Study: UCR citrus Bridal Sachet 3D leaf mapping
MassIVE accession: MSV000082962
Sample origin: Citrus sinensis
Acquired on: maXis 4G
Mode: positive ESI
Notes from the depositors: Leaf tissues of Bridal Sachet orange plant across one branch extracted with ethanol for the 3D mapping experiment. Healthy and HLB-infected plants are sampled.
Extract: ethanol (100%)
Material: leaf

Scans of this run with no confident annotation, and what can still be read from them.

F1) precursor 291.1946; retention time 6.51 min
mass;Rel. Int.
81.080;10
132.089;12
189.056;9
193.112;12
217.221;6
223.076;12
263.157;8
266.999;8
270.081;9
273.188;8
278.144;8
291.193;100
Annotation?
Tentative composition C18H27O3+. A better scan would help confirm this.

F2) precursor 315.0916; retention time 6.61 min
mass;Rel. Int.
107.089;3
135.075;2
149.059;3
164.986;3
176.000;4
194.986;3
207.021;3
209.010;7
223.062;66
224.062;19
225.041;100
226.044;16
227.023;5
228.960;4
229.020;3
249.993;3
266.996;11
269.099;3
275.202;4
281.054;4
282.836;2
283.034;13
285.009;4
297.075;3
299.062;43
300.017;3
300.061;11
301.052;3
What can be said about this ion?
Reads as siloxane background ion. (p = 0.95)

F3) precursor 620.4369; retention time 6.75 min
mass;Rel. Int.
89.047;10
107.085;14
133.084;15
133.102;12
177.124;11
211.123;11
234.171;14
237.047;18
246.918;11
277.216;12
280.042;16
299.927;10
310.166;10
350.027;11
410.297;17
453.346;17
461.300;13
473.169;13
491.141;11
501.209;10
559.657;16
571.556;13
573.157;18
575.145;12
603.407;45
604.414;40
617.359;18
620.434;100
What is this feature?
Ion formula C32H62NO10+; adduct and structure open. A better scan would help confirm this.

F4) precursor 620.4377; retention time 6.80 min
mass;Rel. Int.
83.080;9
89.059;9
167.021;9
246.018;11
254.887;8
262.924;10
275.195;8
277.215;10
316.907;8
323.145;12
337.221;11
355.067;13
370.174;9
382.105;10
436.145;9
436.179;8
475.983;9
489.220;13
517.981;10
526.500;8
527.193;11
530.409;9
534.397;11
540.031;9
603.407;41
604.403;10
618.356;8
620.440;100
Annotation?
Ion formula C32H62NO10+; adduct and structure open. A better scan would help confirm this.

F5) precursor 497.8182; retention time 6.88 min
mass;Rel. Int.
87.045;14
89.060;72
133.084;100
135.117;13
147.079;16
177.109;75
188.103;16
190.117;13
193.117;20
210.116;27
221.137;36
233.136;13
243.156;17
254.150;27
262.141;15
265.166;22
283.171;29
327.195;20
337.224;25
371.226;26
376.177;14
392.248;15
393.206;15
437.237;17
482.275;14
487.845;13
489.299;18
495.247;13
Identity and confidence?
Small ions: 135.117 C10H15+, 89.060 C4H9O2+, 87.045 C4H7O2+.

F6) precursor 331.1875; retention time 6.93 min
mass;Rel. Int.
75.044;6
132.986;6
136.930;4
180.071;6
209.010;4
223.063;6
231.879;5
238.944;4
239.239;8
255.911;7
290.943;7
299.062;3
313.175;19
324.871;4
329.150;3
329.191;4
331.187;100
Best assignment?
Tentative composition C20H27O4+. A better scan would help confirm this.

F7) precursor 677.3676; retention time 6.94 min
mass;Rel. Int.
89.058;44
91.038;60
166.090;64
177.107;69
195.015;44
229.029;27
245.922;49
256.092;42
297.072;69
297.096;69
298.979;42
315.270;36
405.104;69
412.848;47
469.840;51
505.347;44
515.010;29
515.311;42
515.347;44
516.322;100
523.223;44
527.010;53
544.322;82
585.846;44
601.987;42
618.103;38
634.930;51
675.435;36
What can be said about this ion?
Tentative composition C31H58NaO14+. This ion alone may not settle the call.

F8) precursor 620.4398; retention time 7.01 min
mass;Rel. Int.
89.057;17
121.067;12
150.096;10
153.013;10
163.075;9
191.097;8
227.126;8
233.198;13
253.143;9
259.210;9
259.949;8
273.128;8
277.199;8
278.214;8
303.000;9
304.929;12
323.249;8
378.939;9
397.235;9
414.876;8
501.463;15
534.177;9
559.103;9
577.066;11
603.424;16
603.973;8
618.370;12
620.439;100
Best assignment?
Ion formula C32H62NO10+; adduct and structure open. A better scan would help confirm this.

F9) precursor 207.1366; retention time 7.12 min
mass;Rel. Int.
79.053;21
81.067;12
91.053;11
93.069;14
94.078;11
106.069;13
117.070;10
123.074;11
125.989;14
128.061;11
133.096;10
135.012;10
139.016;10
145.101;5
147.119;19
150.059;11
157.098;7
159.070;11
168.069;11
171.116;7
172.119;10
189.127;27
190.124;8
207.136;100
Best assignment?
Ion formula C13H19O2+; adduct and structure open. A better scan would help confirm this.

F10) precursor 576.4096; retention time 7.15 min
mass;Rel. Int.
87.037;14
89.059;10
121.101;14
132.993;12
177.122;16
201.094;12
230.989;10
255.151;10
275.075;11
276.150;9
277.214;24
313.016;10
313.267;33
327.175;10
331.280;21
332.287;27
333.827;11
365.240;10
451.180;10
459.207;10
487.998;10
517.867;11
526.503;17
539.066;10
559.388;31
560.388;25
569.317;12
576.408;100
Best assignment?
Ion formula C30H58NO9+; adduct and structure open. A better scan would help confirm this.

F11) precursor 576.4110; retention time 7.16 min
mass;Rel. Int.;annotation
89.060;8;C4H9O2+
133.081;10;
150.067;7;
150.100;9;
177.111;15;C8H17O4+
189.114;10;
209.117;8;C12H17O3+
234.181;9;
262.989;12;
289.180;7;C18H25O3+
307.116;9;C16H19O6+
313.278;28;
331.282;17;C19H39O4+
332.291;9;
341.052;9;
349.231;11;
403.226;8;
416.951;7;
454.159;8;
497.185;9;
497.493;9;
528.493;16;
539.281;10;
540.297;7;
559.385;51;C30H55O9+ (NH3 lost)
560.381;19;C29H54NO9+ (CH4 lost)
561.392;18;
576.409;100;C30H58NO9+ (precursor)
What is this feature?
Ion formula C30H58NO9+; adduct and structure open. A better scan would help confirm this. (p = 0.98)

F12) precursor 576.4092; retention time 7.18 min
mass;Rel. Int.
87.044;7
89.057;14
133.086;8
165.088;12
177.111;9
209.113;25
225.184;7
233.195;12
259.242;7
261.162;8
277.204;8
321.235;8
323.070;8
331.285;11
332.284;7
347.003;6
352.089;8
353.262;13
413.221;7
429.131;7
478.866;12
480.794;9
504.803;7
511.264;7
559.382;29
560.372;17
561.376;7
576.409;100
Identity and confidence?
Ion formula C30H58NO9+; adduct and structure open. A better scan would help confirm this.

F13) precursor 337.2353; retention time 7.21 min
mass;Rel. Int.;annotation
95.084;13;C7H11+
109.062;24;
113.059;79;C6H9O2+
121.067;19;
128.054;8;
133.990;10;
139.073;11;C8H11O2+ (C12H22O2 lost)
151.104;8;
161.097;14;
163.109;12;
168.102;12;
173.136;11;
175.106;11;
177.054;8;C10H9O3+ (C10H24O lost)
177.125;11;
195.134;11;
217.154;10;
225.162;8;C17H21+ (C3H12O4 lost)
227.087;8;
255.169;9;
261.030;9;
263.010;18;
273.185;17;C18H25O2+ (C2H8O2 lost)
291.196;100;C18H27O3+ (C2H6O lost)
292.211;10;
306.988;14;
319.196;14;
319.235;14;
Annotation?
Ion formula C20H33O4+; adduct and structure open. A better scan would help confirm this. (p = 0.96)

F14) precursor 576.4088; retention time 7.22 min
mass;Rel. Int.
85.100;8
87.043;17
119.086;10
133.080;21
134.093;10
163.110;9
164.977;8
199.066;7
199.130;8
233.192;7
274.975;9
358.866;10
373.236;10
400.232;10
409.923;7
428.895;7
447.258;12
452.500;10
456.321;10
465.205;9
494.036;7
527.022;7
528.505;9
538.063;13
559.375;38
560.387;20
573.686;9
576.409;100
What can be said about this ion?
Ion formula C30H58NO9+; adduct and structure open. A better scan would help confirm this.

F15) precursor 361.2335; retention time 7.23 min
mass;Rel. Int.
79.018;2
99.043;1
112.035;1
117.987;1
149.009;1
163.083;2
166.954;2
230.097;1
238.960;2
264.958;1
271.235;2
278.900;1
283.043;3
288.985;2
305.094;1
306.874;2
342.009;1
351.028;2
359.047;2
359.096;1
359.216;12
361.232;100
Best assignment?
Tentative composition C20H34NaO4+. A better scan would help confirm this.

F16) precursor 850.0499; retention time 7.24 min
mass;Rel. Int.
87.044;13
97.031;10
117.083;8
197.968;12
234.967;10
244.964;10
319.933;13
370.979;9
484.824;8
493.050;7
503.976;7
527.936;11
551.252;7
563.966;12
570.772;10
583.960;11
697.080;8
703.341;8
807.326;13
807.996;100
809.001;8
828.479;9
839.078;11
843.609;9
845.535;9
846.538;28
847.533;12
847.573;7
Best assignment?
Neutral losses: C3H6 to 807.996. Small ions: 87.044 C4H7O2+.

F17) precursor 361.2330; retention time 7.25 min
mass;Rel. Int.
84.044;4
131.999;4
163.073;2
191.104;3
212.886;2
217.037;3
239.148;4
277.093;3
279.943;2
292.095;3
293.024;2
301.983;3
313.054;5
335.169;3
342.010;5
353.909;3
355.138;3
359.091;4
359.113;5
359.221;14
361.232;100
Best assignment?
Tentative composition C20H34NaO4+. A better scan would help confirm this.

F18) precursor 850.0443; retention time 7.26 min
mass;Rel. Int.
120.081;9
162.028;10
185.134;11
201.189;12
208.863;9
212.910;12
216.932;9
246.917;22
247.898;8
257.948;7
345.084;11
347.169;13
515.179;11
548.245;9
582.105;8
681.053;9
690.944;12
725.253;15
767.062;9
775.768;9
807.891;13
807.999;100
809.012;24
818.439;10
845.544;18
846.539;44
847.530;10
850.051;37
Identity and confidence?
Neutral losses: C3H6 to 807.999. Small ions: 120.081 C8H10N+.

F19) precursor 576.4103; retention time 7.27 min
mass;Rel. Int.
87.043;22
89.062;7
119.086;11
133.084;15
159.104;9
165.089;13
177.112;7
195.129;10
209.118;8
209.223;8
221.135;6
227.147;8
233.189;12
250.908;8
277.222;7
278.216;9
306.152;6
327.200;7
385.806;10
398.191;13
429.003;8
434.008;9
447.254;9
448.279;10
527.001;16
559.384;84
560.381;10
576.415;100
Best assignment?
Neutral losses: NH3 to 559.384. Small ions: 119.086 C9H11+, 87.043 C4H7O2+.
